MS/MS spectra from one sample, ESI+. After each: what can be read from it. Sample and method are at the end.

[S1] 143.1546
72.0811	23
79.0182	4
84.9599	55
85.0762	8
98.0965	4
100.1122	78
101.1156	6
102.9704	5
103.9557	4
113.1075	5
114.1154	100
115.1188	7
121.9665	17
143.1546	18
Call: Likely formula C8H18N2 ([M+H]+, ion C8H19N2+). Estimated probability 0.75. RT = 3.8 min.
Peak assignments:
- 72.0811: C4H10N+
- 85.0762: C4H9N2+
- 100.1122: C6H14N+
- 113.1075: C6H13N2+
- 143.1546: C8H19N2+ precursor

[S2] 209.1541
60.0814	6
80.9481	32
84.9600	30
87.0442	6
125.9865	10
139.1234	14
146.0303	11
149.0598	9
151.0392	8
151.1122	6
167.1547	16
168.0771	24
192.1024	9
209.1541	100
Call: Best ion formula, uncertain: C13H21O2+. This scan alone may not settle the call. Some main peaks are unassigned, so the spectrum may be mixed. RT = 3.8 min

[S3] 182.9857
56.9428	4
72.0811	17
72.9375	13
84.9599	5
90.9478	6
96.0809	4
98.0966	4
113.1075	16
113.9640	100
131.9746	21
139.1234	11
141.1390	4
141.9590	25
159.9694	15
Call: Likely inorganic or metal-containing ion. Estimated probability 0.80. RT = 4.3 min

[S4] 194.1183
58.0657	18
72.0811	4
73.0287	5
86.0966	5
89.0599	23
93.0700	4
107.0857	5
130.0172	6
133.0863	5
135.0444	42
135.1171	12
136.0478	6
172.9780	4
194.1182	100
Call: Best ion formula, uncertain: C11H16NO2+. Estimated probability 0.66. RT = 3.8 min.
Structure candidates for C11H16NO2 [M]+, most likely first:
- (3-carboxyphenyl)methyl-trimethylazanium, C[N+](C)(C)Cc1cccc(C(=O)O)c1 37%
- (4-carboxyphenyl)methyl-trimethylazanium, C[N+](C)(C)Cc1ccc(C(=O)O)cc1 5%
- none of these 58%
Peak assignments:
- 58.0657: C3H8N+
- 72.0811: C4H10N+
- 73.0287: C3H5O2+
- 86.0966: C5H12N+
- 93.0700: C7H9+
- 107.0857: C8H11+
- 135.0444: C8H7O2+
- 135.1171: C10H15+
- 194.1182: C11H16NO2+ precursor

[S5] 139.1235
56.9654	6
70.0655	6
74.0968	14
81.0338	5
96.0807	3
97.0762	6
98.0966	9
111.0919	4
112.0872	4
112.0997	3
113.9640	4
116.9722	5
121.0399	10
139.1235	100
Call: Best ion formula, uncertain: C8H15N2+. The call may need more than this one scan. Estimated probability 0.73. RT = 4.0 min.
Peak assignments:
- 70.0655: C4H8N+
- 74.0968: C4H12N+
- 96.0807: C6H10N+
- 97.0762: C5H9N2+
- 98.0966: C6H12N+
- 111.0919: C6H11N2+
- 139.1235: C8H15N2+ precursor

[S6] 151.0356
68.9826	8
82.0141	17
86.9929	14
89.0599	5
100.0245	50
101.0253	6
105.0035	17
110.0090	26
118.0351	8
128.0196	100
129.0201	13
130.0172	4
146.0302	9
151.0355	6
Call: Reads as magnesium adduct ion (MgC5H7N2O2+). Estimated probability 0.79. RT = 3.9 min

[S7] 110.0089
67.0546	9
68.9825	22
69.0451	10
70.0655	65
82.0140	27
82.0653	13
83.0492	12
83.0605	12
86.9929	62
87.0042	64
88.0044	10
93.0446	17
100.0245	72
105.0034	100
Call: Reads as magnesium adduct ion (MgC3H4NO2+). Estimated probability 0.78. RT = 3.8 min

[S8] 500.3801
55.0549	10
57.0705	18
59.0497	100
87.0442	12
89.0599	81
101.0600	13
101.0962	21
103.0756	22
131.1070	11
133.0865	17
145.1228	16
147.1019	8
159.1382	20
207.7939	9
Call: [M+NH4]+ of C24H50O9; a weak lead is CCCCOCCOCCOCCOCCOCCOCCOCCOCCOCCCC or something close to it. Class: Organooxygen compounds. Estimated probability 0.51. RT = 4.3 min.
Structure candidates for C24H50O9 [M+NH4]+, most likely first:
- CCCCOCCOCCOCCOCCOCCOCCOCCOCCOCCCC 28%
- CCCCOCCOCCOCC(C)OCC(C)OCC(C)OCC(C)OCCOCCO (in silico) 3%
- none of these 69%
Peak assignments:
- 55.0549: C4H7+
- 57.0705: C4H9+
- 59.0497: C3H7O+
- 87.0442: C4H7O2+
- 89.0599: C4H9O2+
- 101.0600: C5H9O2+
- 101.0962: C6H13O+
- 103.0756: C5H11O2+
- 131.1070: C7H15O2+
- 133.0865: C6H13O3+
- 145.1228: C8H17O2+
- 147.1019: C7H15O3+
- 159.1382: C9H19O2+

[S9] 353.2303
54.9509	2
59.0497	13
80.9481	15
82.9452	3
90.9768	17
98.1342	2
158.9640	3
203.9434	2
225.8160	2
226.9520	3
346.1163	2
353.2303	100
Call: Best ion formula, uncertain: C18H34NaO5+. This scan alone may not settle the call. RT = 4.1 min

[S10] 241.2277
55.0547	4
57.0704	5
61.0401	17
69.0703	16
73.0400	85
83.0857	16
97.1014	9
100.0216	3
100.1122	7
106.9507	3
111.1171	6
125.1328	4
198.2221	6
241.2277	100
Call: Likely formula C14H28N2O ([M+H]+, ion C14H29N2O+). Estimated probability 0.90. RT = 4.3 min.
Structure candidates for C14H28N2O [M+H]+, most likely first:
- 4-undecylimidazolidin-2-one, CCCCCCCCCCCC1CNC(=O)N1 8%
- 5,5-dipentyl-1,3-diazinan-2-one, CCCCCC1(CCCCC)CNC(=O)NC1 7%
- 4,5,6-tri(propan-2-yl)-1,3-diazepan-2-one, CC(C)C1CNC(=O)NC(C(C)C)C1C(C)C 4%
- CCCCCC1(CCCCC)CCNC(=O)N1 (in silico) 3%
- none of these 78%
Peak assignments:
- 55.0547: C4H7+
- 57.0704: C4H9+
- 69.0703: C5H9+
- 73.0400: C2H5N2O+
- 83.0857: C6H11+
- 97.1014: C7H13+
- 100.1122: C6H14N+
- 111.1171: C8H15+
- 125.1328: C9H17+
- 198.2221: C13H28N+
- 241.2277: C14H29N2O+ precursor

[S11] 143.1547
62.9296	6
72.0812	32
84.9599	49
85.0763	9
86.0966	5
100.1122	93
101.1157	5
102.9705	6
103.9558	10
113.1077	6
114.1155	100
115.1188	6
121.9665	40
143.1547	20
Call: Likely formula C8H18N2 ([M+H]+, ion C8H19N2+). Estimated probability 0.74. RT = 4.3 min.
Peak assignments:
- 72.0812: C4H10N+
- 85.0763: C4H9N2+
- 86.0966: C5H12N+
- 100.1122: C6H14N+
- 113.1077: C6H13N2+
- 143.1547: C8H19N2+ precursor

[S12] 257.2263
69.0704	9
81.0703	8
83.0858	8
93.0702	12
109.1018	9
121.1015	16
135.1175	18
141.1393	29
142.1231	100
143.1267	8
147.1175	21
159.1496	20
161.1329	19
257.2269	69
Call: Best ion formula, uncertain: C19H29+. RT = 3.9 min

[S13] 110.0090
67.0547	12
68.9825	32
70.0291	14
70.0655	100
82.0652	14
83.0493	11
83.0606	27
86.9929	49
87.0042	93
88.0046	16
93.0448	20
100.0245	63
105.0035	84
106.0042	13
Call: Reads as magnesium adduct ion (MgC3H4NO2+). Estimated probability 0.78. RT = 4.2 min

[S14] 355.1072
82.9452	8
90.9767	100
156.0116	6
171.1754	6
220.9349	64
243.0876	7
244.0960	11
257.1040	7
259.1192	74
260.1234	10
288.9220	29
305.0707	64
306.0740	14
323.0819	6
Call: Ion formula C14H19N4O5S+; adduct and structure open. This scan alone may not settle the call. Some main peaks are unassigned, so the spectrum may be mixed. RT = 3.8 min

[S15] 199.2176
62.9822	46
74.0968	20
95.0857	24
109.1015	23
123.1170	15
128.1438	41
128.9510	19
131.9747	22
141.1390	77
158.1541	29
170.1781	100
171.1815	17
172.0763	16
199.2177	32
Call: Fragments with one fitting formula: 141.1390 C8H17N2+, 128.1438 C8H18N+, 74.0968 C4H12N+. RT = 4.2 min

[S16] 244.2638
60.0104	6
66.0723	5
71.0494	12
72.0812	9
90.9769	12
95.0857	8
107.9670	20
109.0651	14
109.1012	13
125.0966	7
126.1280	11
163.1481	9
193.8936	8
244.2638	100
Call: Likely formula C15H33NO ([M+H]+, ion C15H34NO+). RT = 4.4 min

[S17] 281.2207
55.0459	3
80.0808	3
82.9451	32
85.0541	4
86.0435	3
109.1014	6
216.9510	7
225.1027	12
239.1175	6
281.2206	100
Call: Ion formula C14H30N2NaO2+; adduct and structure open. This ion alone may not settle the call. RT = 4.4 min

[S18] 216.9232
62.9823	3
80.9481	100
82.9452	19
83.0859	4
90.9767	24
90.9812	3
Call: Reads as salt cluster ion (C2O2ClF3Na3+). Estimated probability 0.97. RT = 4.1 min

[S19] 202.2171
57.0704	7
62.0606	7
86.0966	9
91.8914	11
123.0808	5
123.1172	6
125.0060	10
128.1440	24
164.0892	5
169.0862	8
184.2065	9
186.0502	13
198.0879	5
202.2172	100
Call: Likely formula C12H27NO ([M+H]+, ion C12H28NO+). RT = 3.8 min

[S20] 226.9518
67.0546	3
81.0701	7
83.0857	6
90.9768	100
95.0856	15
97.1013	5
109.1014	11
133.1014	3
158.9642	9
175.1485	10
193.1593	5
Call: Reads as salt cluster ion (C3HO4F3Na3+). Estimated probability 0.95. RT = 4.3 min

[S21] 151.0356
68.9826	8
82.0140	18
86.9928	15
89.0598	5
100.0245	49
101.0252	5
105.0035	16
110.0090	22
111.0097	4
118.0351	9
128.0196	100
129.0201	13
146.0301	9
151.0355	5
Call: Reads as magnesium adduct ion (MgC5H7N2O2+). Estimated probability 0.79. RT = 4.3 min

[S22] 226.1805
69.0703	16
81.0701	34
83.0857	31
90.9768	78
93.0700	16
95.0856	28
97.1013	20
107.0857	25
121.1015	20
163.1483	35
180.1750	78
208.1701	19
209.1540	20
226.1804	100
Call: Best ion formula, uncertain: C13H24NO2+. Estimated probability 0.88. RT = 3.8 min.
Peak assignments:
- 69.0703: C5H9+
- 81.0701: C6H9+
- 83.0857: C6H11+
- 93.0700: C7H9+
- 95.0856: C7H11+
- 97.1013: C7H13+
- 107.0857: C8H11+
- 121.1015: C9H13+
- 163.1483: C12H19+
- 180.1750: C12H22N+
- 208.1701: C13H22NO+
- 209.1540: C13H21O2+
- 226.1804: C13H24NO2+ precursor

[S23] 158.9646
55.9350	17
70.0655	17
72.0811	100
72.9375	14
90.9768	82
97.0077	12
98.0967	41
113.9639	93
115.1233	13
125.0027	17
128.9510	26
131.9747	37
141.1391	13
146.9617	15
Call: Likely inorganic or metal-containing ion. This scan alone may not settle the call. Estimated probability 0.78. RT = 3.9 min

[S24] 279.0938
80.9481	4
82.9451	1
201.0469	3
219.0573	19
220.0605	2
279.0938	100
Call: Best ion formula, uncertain: C18H16OP+. RT = 4.2 min

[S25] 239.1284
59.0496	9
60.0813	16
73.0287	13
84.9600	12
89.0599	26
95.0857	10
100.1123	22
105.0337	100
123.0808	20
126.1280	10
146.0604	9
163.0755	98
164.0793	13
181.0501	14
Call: Likely formula C13H18O4 ([M+H]+, ion C13H19O4+). Estimated probability 0.83. RT = 3.8 min.
Structure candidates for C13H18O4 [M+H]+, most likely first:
- 1-(2-hydroxypropoxy)propan-2-yl benzoate, CC(O)COCC(C)OC(=O)c1ccccc1 14%
- 2-(2-hydroxypropoxy)propyl benzoate, CC(O)COC(C)COC(=O)c1ccccc1 3%
- 1-(1-hydroxypropan-2-yloxy)propan-2-yl benzoate, CC(CO)OCC(C)OC(=O)c1ccccc1 3%
- none of these 80%
Peak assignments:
- 59.0496: C3H7O+
- 73.0287: C3H5O2+
- 89.0599: C4H9O2+
- 95.0857: C7H11+
- 105.0337: C7H5O+
- 123.0808: C8H11O+
- 163.0755: C10H11O2+
- 181.0501: C9H9O4+

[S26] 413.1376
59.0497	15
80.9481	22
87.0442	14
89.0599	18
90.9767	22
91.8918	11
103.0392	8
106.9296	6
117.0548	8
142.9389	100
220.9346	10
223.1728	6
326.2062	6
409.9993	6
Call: Fragments with one fitting formula: 117.0548 C5H9O3+, 103.0392 C4H7O3+, 89.0599 C4H9O2+, 87.0442 C4H7O2+, 59.0497 C3H7O+. Possible markers: 89.0599 (polyethylene glycol unit). RT = 3.9 min

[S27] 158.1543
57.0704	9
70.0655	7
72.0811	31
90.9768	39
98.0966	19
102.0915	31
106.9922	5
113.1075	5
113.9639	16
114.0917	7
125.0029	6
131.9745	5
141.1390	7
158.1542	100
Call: Likely formula C9H19NO ([M+H]+, ion C9H20NO+). Estimated probability 0.90. RT = 4.1 min.
Structure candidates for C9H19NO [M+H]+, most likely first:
- N-(2-methylpropyl)pentanamide, CCCCC(=O)NCC(C)C 11%
- 3-methyl-N-(2-methylpropyl)butanamide, CC(C)CNC(=O)CC(C)C 8%
- N,N-dibutylformamide, CCCCN(C=O)CCCC 4%
- none of these 77%
Peak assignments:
- 57.0704: C4H9+
- 70.0655: C4H8N+
- 72.0811: C4H10N+
- 98.0966: C6H12N+
- 102.0915: C5H12NO+
- 114.0917: C6H12NO+
- 158.1542: C9H20NO+ precursor

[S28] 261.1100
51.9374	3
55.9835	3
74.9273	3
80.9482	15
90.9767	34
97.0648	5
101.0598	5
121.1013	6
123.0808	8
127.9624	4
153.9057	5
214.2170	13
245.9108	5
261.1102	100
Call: Ion formula C13H18NaO4+; adduct and structure open. This ion alone may not settle the call. RT = 3.9 min

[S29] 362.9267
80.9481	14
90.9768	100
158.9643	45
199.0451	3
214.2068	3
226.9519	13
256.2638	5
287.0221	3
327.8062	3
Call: Reads as salt cluster ion (C5H5O10Na6+). Estimated probability 0.94. RT = 4.3 min

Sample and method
Organism: Homo sapiens
MS platform: Q Exactive
Study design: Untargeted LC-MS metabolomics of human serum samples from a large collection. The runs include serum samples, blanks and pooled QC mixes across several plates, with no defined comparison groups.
Run details: material: serum
Project: U19 T1000 Serum Untargeted Metabolomics
